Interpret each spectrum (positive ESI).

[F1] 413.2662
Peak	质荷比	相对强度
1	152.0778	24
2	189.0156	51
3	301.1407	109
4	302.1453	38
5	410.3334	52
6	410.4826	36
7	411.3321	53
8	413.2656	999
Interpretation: [M+Na]+ of C24H38O4; a weak lead is Dioctyl Phthalate, CCCCCCCCOC(=O)c1ccccc1C(=O)OCCCCCCCC or something close to it. Retention 669 s.

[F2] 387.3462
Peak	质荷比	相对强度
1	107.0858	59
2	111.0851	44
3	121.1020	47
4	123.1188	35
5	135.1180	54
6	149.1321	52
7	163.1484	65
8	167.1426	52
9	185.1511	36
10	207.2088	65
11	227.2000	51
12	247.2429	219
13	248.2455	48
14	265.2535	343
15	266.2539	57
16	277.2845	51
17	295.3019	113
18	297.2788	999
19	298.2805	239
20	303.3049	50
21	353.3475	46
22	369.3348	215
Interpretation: Ion formula probably C23H47O4+. Retention 671 s.
Peak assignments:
- 107.0858: C8H11+
- 121.1020: C9H13+
- 149.1321: C11H17+
- 163.1484: C12H19+
- 167.1426: C11H19O+
- 227.2000: C14H27O2+
- 297.2788: C19H37O2+
- 303.3049: C22H39+
- 369.3348: C23H45O3+

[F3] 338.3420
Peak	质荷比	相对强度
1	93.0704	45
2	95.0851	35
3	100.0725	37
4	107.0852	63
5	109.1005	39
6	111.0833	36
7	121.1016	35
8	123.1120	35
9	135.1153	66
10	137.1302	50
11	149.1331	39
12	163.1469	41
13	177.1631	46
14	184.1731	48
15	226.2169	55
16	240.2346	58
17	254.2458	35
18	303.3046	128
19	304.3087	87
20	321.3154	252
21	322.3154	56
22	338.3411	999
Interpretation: A weak lead: FA 22:1 amide, C22H43NO, [M+H]+. Retention 671 s.
Peak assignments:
- 93.0704: C7H9+
- 95.0851: C7H11+
- 107.0852: C8H11+
- 109.1005: C8H13+
- 121.1016: C9H13+
- 149.1331: C11H17+
- 163.1469: C12H19+
- 177.1631: C13H21+
- 226.2169: C14H28NO+
- 254.2458: C16H32NO+
- 303.3046: C22H39+
- 321.3154: C22H41O+
- 338.3411: C22H44NO+ (precursor)

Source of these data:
Source: Homo sapiens
Acquired on: maXis
Study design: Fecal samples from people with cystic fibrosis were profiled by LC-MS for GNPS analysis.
Run details: material: feces; clinical group: cystic fibrosis
Title: CF Fecal study
